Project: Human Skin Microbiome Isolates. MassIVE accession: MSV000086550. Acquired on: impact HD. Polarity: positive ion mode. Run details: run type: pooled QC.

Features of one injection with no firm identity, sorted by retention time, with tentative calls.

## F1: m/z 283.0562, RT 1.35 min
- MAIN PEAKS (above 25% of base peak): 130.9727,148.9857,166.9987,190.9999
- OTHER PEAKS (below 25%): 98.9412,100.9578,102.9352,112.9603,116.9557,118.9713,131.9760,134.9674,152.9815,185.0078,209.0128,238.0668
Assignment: Reads as inorganic or metal-containing ion. Confidence 0.80.

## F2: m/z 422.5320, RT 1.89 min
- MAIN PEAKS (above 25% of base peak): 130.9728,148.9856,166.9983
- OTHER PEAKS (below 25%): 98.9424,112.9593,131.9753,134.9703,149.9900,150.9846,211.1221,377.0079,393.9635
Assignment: Reads as inorganic or metal-containing ion. Confidence 0.80.

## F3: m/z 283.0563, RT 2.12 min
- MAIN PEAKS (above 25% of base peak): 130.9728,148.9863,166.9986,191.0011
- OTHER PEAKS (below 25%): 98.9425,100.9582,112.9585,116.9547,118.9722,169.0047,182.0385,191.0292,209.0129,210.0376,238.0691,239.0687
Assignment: Reads as inorganic or metal-containing ion. Confidence 0.80.

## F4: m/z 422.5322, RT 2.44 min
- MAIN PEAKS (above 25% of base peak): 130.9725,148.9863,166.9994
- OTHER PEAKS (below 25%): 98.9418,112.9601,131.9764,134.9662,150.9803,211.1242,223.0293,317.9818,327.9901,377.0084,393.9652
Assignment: Reads as inorganic or metal-containing ion. Confidence 0.80.

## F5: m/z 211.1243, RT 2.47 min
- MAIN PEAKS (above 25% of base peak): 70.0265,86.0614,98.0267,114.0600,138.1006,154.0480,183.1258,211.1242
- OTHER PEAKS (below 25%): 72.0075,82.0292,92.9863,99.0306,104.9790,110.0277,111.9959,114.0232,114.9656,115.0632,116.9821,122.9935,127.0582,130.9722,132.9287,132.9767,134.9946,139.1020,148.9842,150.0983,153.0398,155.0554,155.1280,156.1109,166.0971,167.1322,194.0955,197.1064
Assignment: No confident match or formula.

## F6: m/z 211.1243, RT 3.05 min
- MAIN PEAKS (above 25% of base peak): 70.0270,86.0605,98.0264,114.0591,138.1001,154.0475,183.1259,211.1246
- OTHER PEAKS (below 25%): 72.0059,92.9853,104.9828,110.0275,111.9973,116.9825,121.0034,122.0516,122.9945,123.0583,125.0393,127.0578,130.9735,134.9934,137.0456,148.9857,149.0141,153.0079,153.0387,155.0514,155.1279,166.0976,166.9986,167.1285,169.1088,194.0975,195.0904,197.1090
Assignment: Unassigned.

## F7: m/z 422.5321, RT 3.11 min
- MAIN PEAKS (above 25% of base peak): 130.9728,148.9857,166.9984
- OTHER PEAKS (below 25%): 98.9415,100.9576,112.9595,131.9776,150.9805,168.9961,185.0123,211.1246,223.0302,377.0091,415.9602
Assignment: Reads as inorganic or metal-containing ion. Confidence 0.80.

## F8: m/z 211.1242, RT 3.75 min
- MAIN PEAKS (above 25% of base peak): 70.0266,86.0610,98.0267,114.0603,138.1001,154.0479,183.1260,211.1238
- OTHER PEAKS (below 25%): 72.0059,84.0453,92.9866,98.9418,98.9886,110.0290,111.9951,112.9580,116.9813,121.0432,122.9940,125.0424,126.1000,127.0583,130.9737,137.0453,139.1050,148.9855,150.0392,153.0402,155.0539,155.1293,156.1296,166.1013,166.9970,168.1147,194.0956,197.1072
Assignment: Precursor loses CH3NO to 166.1013.

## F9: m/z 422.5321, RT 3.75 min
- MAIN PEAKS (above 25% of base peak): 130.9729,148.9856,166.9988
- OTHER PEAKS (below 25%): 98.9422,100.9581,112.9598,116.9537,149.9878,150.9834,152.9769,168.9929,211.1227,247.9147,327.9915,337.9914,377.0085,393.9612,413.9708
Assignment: Reads as inorganic or metal-containing ion. Confidence 0.80.

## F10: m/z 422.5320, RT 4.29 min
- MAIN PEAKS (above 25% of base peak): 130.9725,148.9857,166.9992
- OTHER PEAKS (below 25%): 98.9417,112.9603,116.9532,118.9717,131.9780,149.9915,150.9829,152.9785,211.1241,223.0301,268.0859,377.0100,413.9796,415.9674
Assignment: Reads as inorganic or metal-containing ion. Confidence 0.80.

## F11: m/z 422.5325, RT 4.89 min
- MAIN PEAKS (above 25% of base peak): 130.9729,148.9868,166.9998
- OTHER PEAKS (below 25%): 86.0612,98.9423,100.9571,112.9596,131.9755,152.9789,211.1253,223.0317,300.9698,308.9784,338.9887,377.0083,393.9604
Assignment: Reads as inorganic or metal-containing ion. Confidence 0.80.

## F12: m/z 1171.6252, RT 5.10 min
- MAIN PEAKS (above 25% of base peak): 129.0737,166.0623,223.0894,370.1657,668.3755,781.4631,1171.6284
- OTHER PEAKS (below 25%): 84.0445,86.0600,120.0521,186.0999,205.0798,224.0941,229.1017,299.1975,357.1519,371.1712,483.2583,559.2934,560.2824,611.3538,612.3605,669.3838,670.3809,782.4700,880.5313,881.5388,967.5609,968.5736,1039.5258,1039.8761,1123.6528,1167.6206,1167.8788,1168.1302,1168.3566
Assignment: Fragments with one fitting formula: 86.0600 C4H8NO+, 84.0445 C4H6NO+.

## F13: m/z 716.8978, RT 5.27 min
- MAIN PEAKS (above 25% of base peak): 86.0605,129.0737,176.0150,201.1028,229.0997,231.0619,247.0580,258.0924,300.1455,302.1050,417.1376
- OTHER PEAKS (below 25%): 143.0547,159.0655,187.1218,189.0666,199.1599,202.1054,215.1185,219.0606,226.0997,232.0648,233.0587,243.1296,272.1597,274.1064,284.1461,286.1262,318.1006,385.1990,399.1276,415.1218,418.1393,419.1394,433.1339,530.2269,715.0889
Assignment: Fragments with one fitting formula: 159.0655 C7H11O4+, 86.0605 C4H8NO+.

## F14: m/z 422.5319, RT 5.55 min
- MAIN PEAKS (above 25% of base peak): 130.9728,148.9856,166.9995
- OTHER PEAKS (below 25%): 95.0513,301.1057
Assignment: Reads as inorganic or metal-containing ion. Confidence 0.80.

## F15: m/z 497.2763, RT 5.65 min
- MAIN PEAKS (above 25% of base peak): 441.2112 [C22H26N8NaO+],497.2762 [C26H34N8NaO+ (precursor)]
- OTHER PEAKS (below 25%): 442.2110
Assignment: Tentative composition C26H34N8NaO+. This scan alone may not settle the call. Confidence 0.78.

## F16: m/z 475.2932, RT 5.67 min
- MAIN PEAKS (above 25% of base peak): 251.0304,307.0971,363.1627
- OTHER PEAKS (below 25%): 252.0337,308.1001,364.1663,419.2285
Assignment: Tentative composition C26H35N8O+. This ion alone may not settle the call. Some main peaks are unassigned, so the spectrum may be mixed.
